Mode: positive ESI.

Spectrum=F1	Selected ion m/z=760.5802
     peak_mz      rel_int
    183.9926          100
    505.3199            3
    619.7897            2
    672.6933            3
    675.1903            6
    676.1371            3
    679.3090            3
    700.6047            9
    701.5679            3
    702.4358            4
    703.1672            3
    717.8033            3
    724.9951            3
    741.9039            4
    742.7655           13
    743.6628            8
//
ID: Ion formula probably C42H83NO8P+. A better scan would help confirm this. Retention 82.4 min.

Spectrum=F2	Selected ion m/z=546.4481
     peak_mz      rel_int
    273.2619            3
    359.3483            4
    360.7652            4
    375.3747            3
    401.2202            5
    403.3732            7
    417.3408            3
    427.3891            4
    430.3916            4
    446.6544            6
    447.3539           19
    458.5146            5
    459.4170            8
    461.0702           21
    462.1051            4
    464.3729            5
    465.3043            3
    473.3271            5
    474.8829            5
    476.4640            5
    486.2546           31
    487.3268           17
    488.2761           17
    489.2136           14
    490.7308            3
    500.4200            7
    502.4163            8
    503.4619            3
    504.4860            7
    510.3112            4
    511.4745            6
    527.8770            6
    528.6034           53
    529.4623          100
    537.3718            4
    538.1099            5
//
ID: Ion formula probably C34H60NO4+. A better scan would help confirm this. Some main peaks are unassigned, so the spectrum may be mixed. Retention 82.5 min.

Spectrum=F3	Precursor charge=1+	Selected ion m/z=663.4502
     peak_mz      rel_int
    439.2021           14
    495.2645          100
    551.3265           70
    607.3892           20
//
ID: [M+H]+ of C42H63O4P; best candidate, uncertain: Tris(2,4-di-tert-butylphenyl)phosphate, CC(C)(C)c1ccc(OP(=O)(Oc2ccc(C(C)(C)C)cc2C(C)(C)C)Oc2ccc(C(C)(C)C)cc2C(C)(C)C)c(C(C)(C)C)c1. Likely class: Organic phosphoric acids and derivatives. Retention 82.3 min.
Chance of each structure for C42H63O4P [M+H]+: Tris(2,4-di-tert-butylphenyl)phosphate, CC(C)(C)c1ccc(OP(=O)(Oc2ccc(C(C)(C)C)cc2C(C)(C)C)Oc2ccc(C(C)(C)C)cc2C(C)(C)C)c(C(C)(C)C)c1 (0.54) | tris(3,5-ditert-butylphenyl) phosphate, CC(C)(C)c1cc(OP(=O)(Oc2cc(C(C)(C)C)cc(C(C)(C)C)c2)Oc2cc(C(C)(C)C)cc(C(C)(C)C)c2)cc(C(C)(C)C)c1 (0.04) | something else (0.42)
Assigned peaks: m/z 607.3892 C38H56O4P+ (C4H8 lost) | m/z 551.3265 C34H48O4P+ (C8H16 lost) | m/z 495.2645 C30H40O4P+ (C12H24 lost) | m/z 439.2021 C26H32O4P+

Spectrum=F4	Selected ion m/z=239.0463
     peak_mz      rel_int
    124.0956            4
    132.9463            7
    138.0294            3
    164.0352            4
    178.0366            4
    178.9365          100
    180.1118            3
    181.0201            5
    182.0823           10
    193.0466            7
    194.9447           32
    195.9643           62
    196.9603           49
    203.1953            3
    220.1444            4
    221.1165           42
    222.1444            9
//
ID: Reads as inorganic or metal-containing ion. A better scan would help confirm this. Retention 82.3 min.

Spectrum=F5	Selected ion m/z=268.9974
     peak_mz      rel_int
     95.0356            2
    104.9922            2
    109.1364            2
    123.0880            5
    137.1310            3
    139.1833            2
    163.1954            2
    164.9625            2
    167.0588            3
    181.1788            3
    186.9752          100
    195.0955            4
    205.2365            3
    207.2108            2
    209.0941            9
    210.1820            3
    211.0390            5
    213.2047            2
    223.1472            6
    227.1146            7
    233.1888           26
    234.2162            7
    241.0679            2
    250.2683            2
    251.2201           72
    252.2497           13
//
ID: Reads as salt cluster ion (C6H9O6Na4+). A better scan would help confirm this. Retention 82.3 min.

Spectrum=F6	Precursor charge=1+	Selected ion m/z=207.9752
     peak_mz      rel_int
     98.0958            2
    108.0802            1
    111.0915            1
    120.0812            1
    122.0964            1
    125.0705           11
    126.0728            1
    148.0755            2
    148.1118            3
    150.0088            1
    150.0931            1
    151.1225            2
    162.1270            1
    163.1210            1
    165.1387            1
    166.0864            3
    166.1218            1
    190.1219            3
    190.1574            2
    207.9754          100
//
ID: Formula: undetermined. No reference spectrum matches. Retention 82.1 min.

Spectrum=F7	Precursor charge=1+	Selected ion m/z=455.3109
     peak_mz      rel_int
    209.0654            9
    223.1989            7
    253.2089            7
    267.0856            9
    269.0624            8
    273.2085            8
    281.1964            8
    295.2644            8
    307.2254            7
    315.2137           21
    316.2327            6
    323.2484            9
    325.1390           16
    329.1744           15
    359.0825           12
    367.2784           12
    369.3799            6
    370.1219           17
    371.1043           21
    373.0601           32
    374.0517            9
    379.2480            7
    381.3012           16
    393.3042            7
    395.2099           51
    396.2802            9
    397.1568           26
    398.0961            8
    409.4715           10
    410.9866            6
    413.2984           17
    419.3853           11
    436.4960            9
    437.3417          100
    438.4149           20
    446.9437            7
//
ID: Ion formula probably C27H44NaO4+. Another ion of the same compound would help confirm this. Retention 82.2 min.

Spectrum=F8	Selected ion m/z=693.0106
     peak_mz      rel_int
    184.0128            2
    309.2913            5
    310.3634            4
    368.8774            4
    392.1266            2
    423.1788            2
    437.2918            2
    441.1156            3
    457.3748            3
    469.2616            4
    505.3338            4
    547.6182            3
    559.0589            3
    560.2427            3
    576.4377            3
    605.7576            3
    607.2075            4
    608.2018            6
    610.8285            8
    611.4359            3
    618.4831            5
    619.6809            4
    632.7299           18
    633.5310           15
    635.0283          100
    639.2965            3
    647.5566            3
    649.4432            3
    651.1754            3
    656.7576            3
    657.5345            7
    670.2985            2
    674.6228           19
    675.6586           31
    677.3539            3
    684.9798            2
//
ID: Reads as inorganic or metal-containing ion. A better scan would help confirm this. Retention 82.6 min.

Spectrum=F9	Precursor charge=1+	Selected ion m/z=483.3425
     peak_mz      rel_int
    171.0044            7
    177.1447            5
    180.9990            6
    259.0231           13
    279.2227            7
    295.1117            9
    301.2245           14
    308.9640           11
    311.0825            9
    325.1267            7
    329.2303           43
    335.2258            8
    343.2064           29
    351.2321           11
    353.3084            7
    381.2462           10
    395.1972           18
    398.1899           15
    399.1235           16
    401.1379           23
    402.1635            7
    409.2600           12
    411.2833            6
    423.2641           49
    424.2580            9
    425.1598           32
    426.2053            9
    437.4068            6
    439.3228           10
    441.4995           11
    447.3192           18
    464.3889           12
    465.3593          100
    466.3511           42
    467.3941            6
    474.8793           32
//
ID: Ion formula probably C29H48NaO4+. A better scan would help confirm this. Retention 82.9 min.

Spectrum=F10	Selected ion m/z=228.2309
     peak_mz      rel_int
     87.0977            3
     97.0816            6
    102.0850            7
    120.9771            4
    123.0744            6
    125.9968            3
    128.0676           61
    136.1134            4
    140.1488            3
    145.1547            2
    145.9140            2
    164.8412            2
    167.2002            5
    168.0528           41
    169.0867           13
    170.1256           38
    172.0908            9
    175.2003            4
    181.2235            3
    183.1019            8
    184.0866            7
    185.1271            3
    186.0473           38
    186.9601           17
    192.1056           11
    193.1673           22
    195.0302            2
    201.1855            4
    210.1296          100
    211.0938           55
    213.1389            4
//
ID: Ion formula probably C14H30NO+. A better scan would help confirm this. Some main peaks are unassigned, so the spectrum may be mixed. Retention 82.7 min.

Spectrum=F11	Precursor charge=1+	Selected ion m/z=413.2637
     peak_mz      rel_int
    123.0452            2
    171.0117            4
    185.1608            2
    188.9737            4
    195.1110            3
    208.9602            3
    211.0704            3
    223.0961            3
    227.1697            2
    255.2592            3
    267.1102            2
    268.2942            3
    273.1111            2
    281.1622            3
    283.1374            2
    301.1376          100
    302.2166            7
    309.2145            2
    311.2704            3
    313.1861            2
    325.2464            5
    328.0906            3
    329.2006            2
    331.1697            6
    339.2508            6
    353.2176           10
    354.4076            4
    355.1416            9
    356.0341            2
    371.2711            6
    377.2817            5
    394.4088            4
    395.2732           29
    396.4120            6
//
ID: Ion formula probably C24H38NaO4+. Retention 82.5 min.

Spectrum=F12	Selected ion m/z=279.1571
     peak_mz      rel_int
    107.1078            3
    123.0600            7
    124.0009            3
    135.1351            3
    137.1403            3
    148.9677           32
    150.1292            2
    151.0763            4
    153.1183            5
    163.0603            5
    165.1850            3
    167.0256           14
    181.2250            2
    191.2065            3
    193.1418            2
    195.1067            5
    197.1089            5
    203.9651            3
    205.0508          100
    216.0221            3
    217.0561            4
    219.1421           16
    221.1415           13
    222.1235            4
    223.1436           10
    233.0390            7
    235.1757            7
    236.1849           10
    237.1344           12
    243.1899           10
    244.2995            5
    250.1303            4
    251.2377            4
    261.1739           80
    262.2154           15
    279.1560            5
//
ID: The ion is C16H23O4+. A better scan would help confirm this. Some main peaks are unassigned, so the spectrum may be mixed. Retention 82.1 min.

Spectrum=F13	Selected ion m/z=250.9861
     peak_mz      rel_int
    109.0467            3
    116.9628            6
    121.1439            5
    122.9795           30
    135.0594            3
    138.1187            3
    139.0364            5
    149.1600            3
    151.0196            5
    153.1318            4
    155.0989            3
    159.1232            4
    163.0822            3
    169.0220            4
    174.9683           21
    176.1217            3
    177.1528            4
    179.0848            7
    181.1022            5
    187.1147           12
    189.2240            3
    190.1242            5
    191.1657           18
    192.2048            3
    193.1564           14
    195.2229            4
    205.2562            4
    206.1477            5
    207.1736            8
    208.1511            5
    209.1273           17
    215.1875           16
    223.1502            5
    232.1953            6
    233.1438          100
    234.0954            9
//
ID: Reads as inorganic or metal-containing ion. A better scan would help confirm this. Retention 82.0 min.

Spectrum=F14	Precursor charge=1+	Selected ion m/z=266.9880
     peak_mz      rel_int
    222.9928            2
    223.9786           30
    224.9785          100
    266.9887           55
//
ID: Reads as inorganic or metal-containing ion. Retention 82.6 min.

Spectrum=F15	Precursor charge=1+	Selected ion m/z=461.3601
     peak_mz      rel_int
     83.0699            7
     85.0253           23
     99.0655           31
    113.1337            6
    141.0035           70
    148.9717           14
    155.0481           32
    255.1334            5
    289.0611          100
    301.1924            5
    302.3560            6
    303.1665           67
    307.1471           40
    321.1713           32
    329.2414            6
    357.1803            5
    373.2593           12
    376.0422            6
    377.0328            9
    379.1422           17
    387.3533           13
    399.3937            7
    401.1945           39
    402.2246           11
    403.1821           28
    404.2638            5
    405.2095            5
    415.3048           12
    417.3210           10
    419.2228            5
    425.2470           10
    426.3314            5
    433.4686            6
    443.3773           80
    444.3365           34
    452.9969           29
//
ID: Ion formula probably C29H49O4+. A better scan would help confirm this. Some main peaks are unassigned, so the spectrum may be mixed. Retention 82.4 min.

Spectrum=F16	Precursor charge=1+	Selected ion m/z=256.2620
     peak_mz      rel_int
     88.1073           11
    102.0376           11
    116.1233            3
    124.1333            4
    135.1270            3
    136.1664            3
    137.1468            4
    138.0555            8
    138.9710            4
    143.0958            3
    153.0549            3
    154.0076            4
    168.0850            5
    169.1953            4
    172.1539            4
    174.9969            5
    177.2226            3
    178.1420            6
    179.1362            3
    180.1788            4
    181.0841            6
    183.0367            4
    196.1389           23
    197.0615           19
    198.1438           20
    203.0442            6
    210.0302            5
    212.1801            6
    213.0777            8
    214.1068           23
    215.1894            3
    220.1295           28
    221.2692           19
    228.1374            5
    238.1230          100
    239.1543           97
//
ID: Ion formula probably C16H34NO+. A better scan would help confirm this. Some main peaks are unassigned, so the spectrum may be mixed. Retention 81.9 min.

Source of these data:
Source: Homo sapiens
Mass spectrometer: LTQ Orbitrap Velos
Preparation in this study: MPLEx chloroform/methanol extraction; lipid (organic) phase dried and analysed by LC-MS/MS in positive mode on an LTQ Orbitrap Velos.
Sample metadata: treatment: MERS-CoV delta16 mutant infection; method: lipidomics, positive mode; time: 24 hours; material: Calu-3 2B4 cells
Study: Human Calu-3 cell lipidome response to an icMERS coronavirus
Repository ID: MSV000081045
